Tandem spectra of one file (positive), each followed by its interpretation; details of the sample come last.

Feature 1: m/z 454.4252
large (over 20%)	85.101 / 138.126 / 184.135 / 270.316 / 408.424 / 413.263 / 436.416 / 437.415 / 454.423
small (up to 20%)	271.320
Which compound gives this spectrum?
Neutral losses: H2O to 436.416. [M+H]+ of C28H55NO3; a weak lead is 10-(octadecylamino)-10-oxodecanoic acid, CCCCCCCCCCCCCCCCCCNC(=O)CCCCCCCCC(=O)O or something close to it. Confidence 0.69. Eluted at 8.2 min.
Candidates for C28H55NO3 [M+H]+, with the chance of each: 10-(octadecylamino)-10-oxodecanoic acid, CCCCCCCCCCCCCCCCCCNC(=O)CCCCCCCCC(=O)O 69%; none of these 31%

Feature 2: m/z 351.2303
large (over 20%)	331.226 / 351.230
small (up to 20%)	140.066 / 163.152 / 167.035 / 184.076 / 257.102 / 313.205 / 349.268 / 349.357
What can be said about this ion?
Neutral losses: HF to 331.226. No confident formula. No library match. Eluted at 7.0 min.

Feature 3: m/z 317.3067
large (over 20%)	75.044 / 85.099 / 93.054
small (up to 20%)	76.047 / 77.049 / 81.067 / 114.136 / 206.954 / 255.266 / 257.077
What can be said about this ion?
Tentatively the lipid MG O-16:0 (C19H40O3, [M+H]+). This scan alone may not settle the call. Confidence 0.51. Eluted at 7.4 min.

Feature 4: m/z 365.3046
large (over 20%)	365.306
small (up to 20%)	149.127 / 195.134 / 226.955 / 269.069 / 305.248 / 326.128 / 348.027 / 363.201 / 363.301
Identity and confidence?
Best ion formula, uncertain: C23H41O3+. This scan alone may not settle the call. Eluted at 7.5 min.

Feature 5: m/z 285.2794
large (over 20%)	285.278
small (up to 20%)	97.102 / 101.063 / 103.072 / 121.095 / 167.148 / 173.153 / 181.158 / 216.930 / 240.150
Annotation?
Best ion formula, uncertain: C18H37O2+. Eluted at 8.0 min.

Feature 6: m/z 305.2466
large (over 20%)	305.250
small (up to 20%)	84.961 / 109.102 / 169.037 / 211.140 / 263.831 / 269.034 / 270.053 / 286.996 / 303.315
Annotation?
Best ion formula, uncertain: C20H33O2+. This scan alone may not settle the call. Eluted at 7.6 min.

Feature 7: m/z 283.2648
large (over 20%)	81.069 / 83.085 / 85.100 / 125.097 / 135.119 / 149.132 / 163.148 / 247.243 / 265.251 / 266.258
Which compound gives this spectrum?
Neutral losses: 2 H2O to 247.243. Composition C18H35O2+; not identified further. This scan alone may not settle the call. Confidence 0.98. Eluted at 7.5 min.

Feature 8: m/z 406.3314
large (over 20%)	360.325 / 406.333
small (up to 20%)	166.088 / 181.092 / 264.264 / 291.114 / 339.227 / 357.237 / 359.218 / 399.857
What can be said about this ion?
Neutral losses: CH2O2 to 360.325. Composition C25H44NO3+; not identified further. This scan alone may not settle the call. Eluted at 7.6 min.

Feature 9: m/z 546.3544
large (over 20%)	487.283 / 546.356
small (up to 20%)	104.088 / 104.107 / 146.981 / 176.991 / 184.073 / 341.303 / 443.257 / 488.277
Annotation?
Neutral losses: C3H9N to 487.283. Tentatively the lipid LPC 18:0 (C26H54NO7P, [M+Na]+). Confidence 0.50. Eluted at 7.0 min.

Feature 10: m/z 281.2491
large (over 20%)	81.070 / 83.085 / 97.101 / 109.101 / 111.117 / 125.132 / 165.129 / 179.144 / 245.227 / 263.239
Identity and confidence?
Neutral losses: H2O to 263.239, 2 H2O to 245.227. Tentatively the lipid FA 18:2 (C18H32O2, [M+H]+). Confidence 0.55. Eluted at 7.2 min.

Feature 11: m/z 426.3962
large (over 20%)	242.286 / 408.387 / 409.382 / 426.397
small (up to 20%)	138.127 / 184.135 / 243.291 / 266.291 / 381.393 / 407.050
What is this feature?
Neutral losses: H2O to 408.387. Composition C26H52NO3+; not identified further. This scan alone may not settle the call. Confidence 0.96. Eluted at 7.7 min.

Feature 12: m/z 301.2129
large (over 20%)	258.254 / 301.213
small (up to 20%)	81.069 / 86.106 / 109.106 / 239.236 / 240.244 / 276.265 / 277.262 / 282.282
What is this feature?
Best ion formula, uncertain: C18H30NaO2+. This ion alone may not settle the call. Eluted at 7.5 min.

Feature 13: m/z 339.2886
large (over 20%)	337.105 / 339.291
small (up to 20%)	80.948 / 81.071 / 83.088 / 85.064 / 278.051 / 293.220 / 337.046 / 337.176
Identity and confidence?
Best ion formula, uncertain: C21H39O3+. This scan alone may not settle the call. Eluted at 7.4 min.

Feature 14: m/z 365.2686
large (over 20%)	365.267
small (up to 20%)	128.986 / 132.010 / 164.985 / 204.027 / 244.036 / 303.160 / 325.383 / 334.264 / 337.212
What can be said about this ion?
Best ion formula, uncertain: C22H37O4+. This scan alone may not settle the call. Eluted at 7.1 min.

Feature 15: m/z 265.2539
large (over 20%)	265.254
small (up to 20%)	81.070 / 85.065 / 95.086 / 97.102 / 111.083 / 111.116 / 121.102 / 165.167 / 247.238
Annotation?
Composition C18H33O+; not identified further. Eluted at 7.6 min.

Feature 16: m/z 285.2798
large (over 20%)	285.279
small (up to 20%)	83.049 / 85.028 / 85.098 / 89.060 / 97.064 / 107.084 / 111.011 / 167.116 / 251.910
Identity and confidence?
Composition C18H37O2+; not identified further. This scan alone may not settle the call. Eluted at 8.0 min.

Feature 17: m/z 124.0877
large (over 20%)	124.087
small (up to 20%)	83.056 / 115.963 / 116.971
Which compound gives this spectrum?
Best ion formula, uncertain: C6H10N3+. This scan alone may not settle the call. Eluted at 8.2 min.

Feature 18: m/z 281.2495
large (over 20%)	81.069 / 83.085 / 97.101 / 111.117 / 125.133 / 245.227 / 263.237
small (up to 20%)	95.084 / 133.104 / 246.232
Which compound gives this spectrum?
Neutral losses: H2O to 263.237, 2 H2O to 245.227. Tentatively the lipid FA 18:2 (C18H32O2, [M+H]+). Confidence 0.55. Eluted at 7.1 min.

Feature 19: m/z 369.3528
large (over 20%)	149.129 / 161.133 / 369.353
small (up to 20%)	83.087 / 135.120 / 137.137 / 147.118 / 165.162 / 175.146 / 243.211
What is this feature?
Best ion formula, uncertain: C27H45+. Eluted at 7.8 min.

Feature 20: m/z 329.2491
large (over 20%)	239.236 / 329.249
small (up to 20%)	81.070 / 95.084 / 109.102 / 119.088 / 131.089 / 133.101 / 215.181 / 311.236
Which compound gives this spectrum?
Neutral losses: H2O to 311.236. Composition C22H33O2+; not identified further. Confidence 1.00. Eluted at 7.0 min.

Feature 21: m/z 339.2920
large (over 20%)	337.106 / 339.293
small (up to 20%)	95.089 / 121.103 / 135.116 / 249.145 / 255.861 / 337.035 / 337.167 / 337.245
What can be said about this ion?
Best ion formula, uncertain: C21H39O3+. This scan alone may not settle the call. Much of the strong signal is not assigned to this ion. Eluted at 7.0 min.

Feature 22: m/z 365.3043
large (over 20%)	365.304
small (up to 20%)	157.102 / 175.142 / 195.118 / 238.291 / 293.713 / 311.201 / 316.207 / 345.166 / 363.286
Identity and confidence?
Best ion formula, uncertain: C23H41O3+. This scan alone may not settle the call. Eluted at 7.5 min.

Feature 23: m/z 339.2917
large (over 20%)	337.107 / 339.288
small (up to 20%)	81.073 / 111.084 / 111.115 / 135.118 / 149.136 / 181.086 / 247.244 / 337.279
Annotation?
Composition C21H39O3+; not identified further. This scan alone may not settle the call. Eluted at 7.1 min.

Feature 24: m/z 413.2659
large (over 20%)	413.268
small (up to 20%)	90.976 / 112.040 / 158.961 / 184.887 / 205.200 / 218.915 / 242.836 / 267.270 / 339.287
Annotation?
Best ion formula, uncertain: C24H38NaO4+. This scan alone may not settle the call. Eluted at 8.2 min.

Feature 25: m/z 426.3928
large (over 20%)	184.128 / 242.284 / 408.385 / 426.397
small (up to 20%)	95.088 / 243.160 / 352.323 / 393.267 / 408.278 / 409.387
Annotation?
Neutral losses: H2O to 408.385. Best ion formula, uncertain: C26H52NO3+. Confidence 0.53. Eluted at 7.7 min.

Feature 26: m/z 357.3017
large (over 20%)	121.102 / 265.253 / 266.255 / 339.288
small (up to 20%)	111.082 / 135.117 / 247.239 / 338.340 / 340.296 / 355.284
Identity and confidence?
Neutral losses: H2O to 339.288. C21H41O4+; most likely C21H40O4 as [M+H]+. No structure assigned. Likely class: Glycerolipids. Confidence 0.91. Eluted at 7.1 min.

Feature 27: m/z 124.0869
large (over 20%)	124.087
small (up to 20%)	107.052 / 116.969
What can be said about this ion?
Composition C6H10N3+; not identified further. This scan alone may not settle the call. Eluted at 7.6 min.

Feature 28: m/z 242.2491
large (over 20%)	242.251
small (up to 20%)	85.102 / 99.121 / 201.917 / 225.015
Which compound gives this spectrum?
Best ion formula, uncertain: C15H32NO+. Eluted at 7.4 min.

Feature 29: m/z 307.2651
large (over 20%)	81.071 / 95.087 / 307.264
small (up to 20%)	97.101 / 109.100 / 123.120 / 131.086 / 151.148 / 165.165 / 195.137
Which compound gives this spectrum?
C20H35O2+; most likely C20H34O2 as [M+H]+. No structure assigned. Confidence 0.78. Eluted at 7.3 min.

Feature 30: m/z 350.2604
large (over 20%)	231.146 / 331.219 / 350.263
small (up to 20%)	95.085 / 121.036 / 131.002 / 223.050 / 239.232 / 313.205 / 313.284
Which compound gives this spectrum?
No confident formula. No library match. Eluted at 7.0 min.

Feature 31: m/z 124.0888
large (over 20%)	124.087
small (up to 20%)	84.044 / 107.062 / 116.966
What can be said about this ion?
Neutral losses: NH3 to 107.062. Composition C6H10N3+; not identified further. This scan alone may not settle the call. Eluted at 7.8 min.

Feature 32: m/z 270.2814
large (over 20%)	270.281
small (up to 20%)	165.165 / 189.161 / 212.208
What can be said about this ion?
Composition C17H36NO+; not identified further. This scan alone may not settle the call. Eluted at 7.9 min.

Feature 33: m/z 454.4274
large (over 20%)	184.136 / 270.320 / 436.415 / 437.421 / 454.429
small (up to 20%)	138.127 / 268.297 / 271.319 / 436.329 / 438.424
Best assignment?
Neutral losses: H2O to 436.415. [M+H]+ of C28H55NO3; a weak lead is 10-(octadecylamino)-10-oxodecanoic acid, CCCCCCCCCCCCCCCCCCNC(=O)CCCCCCCCC(=O)O or something close to it. Confidence 0.63. Eluted at 8.2 min.
Candidates for C28H55NO3 [M+H]+, with the chance of each: 10-(octadecylamino)-10-oxodecanoic acid, CCCCCCCCCCCCCCCCCCNC(=O)CCCCCCCCC(=O)O 63%; none of these 37%

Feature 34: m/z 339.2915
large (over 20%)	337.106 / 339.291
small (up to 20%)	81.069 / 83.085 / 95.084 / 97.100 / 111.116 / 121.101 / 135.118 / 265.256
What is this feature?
C21H39O3+; most likely C21H38O3 as [M+H]+. No structure assigned. Eluted at 7.1 min.

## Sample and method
Organism or sample type: Homo sapiens
Mass spectrometer: impact
Material: feces
Clinical group: healthy
Time: day 18
Method: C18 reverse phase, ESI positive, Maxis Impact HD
Extract: ethanol-water (9:1)
Dataset: Malawi Legume Study
MassIVE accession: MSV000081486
